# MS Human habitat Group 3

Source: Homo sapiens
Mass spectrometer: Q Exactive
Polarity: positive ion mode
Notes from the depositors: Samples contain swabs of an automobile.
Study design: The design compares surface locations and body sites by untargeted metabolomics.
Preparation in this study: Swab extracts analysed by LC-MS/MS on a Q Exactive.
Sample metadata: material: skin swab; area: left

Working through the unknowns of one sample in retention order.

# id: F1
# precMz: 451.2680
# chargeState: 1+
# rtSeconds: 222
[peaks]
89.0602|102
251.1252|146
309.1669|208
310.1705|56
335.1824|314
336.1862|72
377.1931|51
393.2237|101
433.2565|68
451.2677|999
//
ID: Ion formula probably C25H39O7+. A better scan would help confirm this.

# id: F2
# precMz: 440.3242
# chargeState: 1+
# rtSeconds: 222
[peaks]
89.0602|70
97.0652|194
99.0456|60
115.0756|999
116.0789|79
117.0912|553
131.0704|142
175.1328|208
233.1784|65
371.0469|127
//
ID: By mass alone: 131.0704 C6H11O3+, 117.0912 C6H13O2+, 115.0756 C6H11O2+, 97.0652 C6H9O+, 89.0602 C4H9O2+. No confident formula. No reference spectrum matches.

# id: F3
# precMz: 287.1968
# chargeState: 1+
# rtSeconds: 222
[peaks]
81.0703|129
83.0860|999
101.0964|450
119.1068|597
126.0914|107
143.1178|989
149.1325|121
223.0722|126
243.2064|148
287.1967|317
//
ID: Ion C14H27N2O4+, likely [M+H]+ of C14H26N2O4; structure open. Estimated probability 0.71.
Fragment ions: 287.1967: C14H27N2O4+ precursor; 243.2064: C13H27N2O2+ (CO2 lost); 149.1325: C11H17+; 143.1178: C7H15N2O+; 126.0914: C7H12NO+; 119.1068: C6H15O2+; 101.0964: C6H13O+; 83.0860: C6H11+; 81.0703: C6H9+

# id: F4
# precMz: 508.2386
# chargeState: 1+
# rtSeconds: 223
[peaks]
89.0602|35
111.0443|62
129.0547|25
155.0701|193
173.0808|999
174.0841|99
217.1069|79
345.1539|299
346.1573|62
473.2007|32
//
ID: Ion C22H38NO12+, likely [M+NH4]+ of C22H34O12; structure open. Likely class: Carboxylic acids and derivatives. Estimated probability 0.89.
Fragment ions: 345.1539: C16H25O8+; 217.1069: C10H17O5+; 173.0808: C8H13O4+; 155.0701: C8H11O3+; 111.0443: C6H7O2+
Structure candidates for C22H34O12 [M+NH4]+, most likely first: O=C(O)CCCCC(=O)OCCOC(=O)CCCCC(=O)OCCOC(=O)CCCCC(=O)O (in silico) 19%; bis[2-[2-(4-oxobutanoyloxy)ethoxy]ethyl] hexanedioate, O=CCCC(=O)OCCOCCOC(=O)CCCCC(=O)OCCOCCOC(=O)CCC=O 3%; something else 78%

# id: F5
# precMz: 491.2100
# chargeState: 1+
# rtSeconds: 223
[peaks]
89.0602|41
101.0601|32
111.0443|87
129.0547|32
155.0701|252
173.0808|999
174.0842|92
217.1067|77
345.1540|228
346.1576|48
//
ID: Ion C22H35O12+, likely [M+H]+ of C22H34O12; structure open. Estimated probability 0.74.
Fragment ions: 345.1540: C16H25O8+; 217.1067: C10H17O5+; 173.0808: C8H13O4+; 155.0701: C8H11O3+; 111.0443: C6H7O2+; 89.0602: C4H9O2+
Structure candidates for C22H34O12 [M+H]+, most likely first: O=C(O)CCCCC(=O)OCCOC(=O)CCCCC(=O)OCCOC(=O)CCCCC(=O)O (in silico) 19%; something else 81%

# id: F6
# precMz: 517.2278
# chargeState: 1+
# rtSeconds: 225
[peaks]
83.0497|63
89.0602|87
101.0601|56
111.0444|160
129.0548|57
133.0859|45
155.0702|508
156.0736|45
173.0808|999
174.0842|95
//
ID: Ion C24H37O12+, likely [M+H]+ of C24H36O12; structure open. Estimated probability 0.81.
Fragment ions: 173.0808: C8H13O4+; 155.0702: C8H11O3+; 129.0548: C6H9O3+; 111.0444: C6H7O2+; 101.0601: C5H9O2+; 89.0602: C4H9O2+; 83.0497: C5H7O+
Structure candidates for C24H36O12 [M+H]+, most likely first: O=C1CCCCC(=O)OCCOC(=O)CCCCC(=O)OCCOC(=O)CCCCC(=O)OCCO1 (in silico) 20%; something else 80%

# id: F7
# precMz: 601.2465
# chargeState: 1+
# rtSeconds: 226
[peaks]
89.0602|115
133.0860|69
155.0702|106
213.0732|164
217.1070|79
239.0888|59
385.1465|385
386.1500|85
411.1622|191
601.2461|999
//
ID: Ion C26H42NaO14+, likely [M+Na]+ of C26H42O14; structure open. Estimated probability 0.84.
Fragment ions: 601.2461: C26H42NaO14+ precursor; 411.1622: C18H28NaO9+; 385.1465: C16H26NaO9+; 239.0888: C10H16NaO5+; 217.1070: C10H17O5+; 213.0732: C8H14NaO5+; 155.0702: C8H11O3+; 89.0602: C4H9O2+

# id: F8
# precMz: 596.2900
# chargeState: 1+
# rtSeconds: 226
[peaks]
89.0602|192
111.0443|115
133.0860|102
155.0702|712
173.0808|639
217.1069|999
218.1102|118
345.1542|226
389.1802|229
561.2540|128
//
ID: Ion C26H46NO14+, likely [M+NH4]+ of C26H42O14; structure open. Estimated probability 0.90.
Fragment ions: 561.2540: C26H41O13+ (H2O + NH3 lost); 389.1802: C18H29O9+; 345.1542: C16H25O8+; 217.1069: C10H17O5+; 173.0808: C8H13O4+; 155.0702: C8H11O3+; 111.0443: C6H7O2+; 89.0602: C4H9O2+
Structure candidates for C26H42O14 [M+NH4]+, most likely first: O=C(O)CCCCC(=O)OCCOCCOC(=O)CCCCC(=O)OCCOCCOC(=O)CCCCC(=O)O (in silico) 19%; something else 81%
